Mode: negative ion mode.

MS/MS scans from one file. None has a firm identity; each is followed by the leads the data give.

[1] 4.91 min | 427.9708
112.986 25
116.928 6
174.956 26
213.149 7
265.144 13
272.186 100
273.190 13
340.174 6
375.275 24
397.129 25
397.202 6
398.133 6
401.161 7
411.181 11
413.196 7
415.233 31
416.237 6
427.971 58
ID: Likely inorganic or metal-containing ion. A better scan would help confirm this.

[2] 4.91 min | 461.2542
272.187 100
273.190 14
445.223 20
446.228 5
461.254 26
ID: The ion is C26H37O7-. A better scan would help confirm this.

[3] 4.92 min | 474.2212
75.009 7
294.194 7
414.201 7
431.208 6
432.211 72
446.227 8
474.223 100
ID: Best ion formula, uncertain: C26H33O8-. What was isolated is the M+1 isotope of that ion.

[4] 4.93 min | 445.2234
413.197 38 C24H29O6- (loss of CH4O)
414.200 12
445.223 100 C25H33O7- precursor
ID: C25H33O7-; most likely C25H34O7 as [M-H]-. No structure assigned. A better scan would help confirm this.
Structure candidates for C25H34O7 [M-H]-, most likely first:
- Atranone U, COC1(C)OC2C(C)=CCC3=C(C(C)C)C(O)C(=O)OC3(C)CCC(C)=C3OC(=O)C1C32 (0.28)
- COC(=O)C1CC2=CC(=O)CCC2(C)C23OC2CC2(C)C(CCC2(O)CCC(=O)O)C13C (0.08)
- none of these (0.64)

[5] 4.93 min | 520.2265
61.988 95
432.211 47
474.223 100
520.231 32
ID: The ion is C27H35O10-. What was isolated is the M+1 isotope of that ion.

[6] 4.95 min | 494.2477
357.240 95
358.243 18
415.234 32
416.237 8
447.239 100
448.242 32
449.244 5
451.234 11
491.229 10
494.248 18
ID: The ion is C26H37O9-. What was isolated is the M+1 isotope of that ion.

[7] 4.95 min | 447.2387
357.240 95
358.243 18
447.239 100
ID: Best ion formula, uncertain: C25H35O7-. Much of the strong signal is not assigned to this ion.

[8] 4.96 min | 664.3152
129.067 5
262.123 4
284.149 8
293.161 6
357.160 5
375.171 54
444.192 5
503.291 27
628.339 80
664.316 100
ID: Precursor loses HCl to 628.339. By mass alone: 129.067 C5H9N2O2-.

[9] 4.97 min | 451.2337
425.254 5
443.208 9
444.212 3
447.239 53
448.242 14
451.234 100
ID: The ion is C24H35O8-. A better scan would help confirm this.

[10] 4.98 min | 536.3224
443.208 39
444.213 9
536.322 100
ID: The ion is C29H46NO8-. A better scan would help confirm this.

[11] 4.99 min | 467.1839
419.207 15 C23H31O7- (loss of CHCl)
431.207 100 C24H31O7- (loss of HCl)
432.210 26
467.184 40 C24H32ClO7- precursor
ID: Best ion formula, uncertain: C24H32ClO7-.

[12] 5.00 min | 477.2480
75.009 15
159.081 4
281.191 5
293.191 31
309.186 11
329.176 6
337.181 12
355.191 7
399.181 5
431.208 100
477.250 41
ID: Precursor loses C2H6O to 431.208. By mass alone: 75.009 C2H3O3-.

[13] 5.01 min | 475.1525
439.176 18 C25H27O7- (loss of HCl)
440.179 5
475.153 100 C25H28ClO7- precursor
ID: The ion is C25H28ClO7-.

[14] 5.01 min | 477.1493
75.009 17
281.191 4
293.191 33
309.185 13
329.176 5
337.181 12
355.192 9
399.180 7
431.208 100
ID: Best ion formula, uncertain: C25H28ClO7-. What was isolated is the M+2 isotope of that ion.

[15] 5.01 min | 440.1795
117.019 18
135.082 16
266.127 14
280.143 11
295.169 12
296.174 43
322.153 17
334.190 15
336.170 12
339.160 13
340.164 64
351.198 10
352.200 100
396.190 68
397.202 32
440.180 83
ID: The ion is C25H27O7-. What was isolated is the M+1 isotope of that ion.

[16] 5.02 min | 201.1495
59.014 100 C2H3O2-
73.029 77 C3H5O2-
201.149 66 C11H21O3- precursor
ID: C11H21O3-; most likely C11H22O3 as [M-H]-. No structure assigned.

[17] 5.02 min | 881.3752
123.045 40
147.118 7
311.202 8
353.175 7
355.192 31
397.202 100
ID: By mass alone: 147.118 C11H15-, 123.045 C7H7O2-.

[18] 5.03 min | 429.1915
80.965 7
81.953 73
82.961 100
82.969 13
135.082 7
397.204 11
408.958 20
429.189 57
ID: The ion is C24H29O7-. A better scan would help confirm this. Much of the strong signal is not assigned to this ion.

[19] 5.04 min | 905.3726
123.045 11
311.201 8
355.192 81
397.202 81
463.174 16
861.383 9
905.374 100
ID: Precursor loses CO2 to 861.383. By mass alone: 123.045 C7H7O2-.

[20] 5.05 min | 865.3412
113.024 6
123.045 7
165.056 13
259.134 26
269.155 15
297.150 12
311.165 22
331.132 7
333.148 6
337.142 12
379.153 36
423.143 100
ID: By mass alone: 123.045 C7H7O2-, 113.024 C5H5O3-.

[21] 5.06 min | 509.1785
123.045 6 C7H7O2-
311.202 4 C21H27O2-
355.192 56 C22H27O4-
397.202 94 C24H29O5-
441.192 5 C25H29O7- (loss of CHNaO2)
509.180 100 C26H30NaO9- precursor
ID: C26H30NaO9-; most likely C25H30O7 as [M-H+HCOONa]-. No structure assigned. Another ion of the same compound would help confirm this.

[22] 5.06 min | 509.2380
445.223 100 C25H33O7- (loss of CH2O2 + H2O)
446.226 28
447.228 4
463.233 4 C25H35O8- (loss of CH2O2)
491.228 58 C26H35O9- (loss of H2O)
492.232 17
ID: Best ion formula, uncertain: C26H37O10-. Another ion of the same compound would help confirm this.

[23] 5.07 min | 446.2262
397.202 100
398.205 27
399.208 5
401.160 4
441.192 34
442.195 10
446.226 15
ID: C25H33O7-; most likely C25H34O7 as [M-H]-. No structure assigned. What was isolated is the M+1 isotope of that ion.

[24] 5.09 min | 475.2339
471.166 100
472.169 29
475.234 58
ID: The ion is C26H35O8-. A better scan would help confirm this. Much of the strong signal is not assigned to this ion.

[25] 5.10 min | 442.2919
72.045 9 C3H6NO-
73.040 5 C2H5N2O-
110.025 6 C5H4NO2-
113.024 6 C5H5O3-
123.045 5 C7H7O2-
129.067 4 C5H9N2O2-
130.087 47 C6H12NO2-
157.135 35 C8H17N2O-
201.125 11 C9H17N2O3-
214.156 31 C10H20N3O2-
300.157 4 C13H22N3O5-
314.172 14 C14H24N3O5-
354.174 4
356.194 6
397.201 3
398.206 74
442.292 100 C22H40N3O6- precursor
ID: C22H40N3O6-; most likely C22H41N3O6 as [M-H]-. No structure assigned.
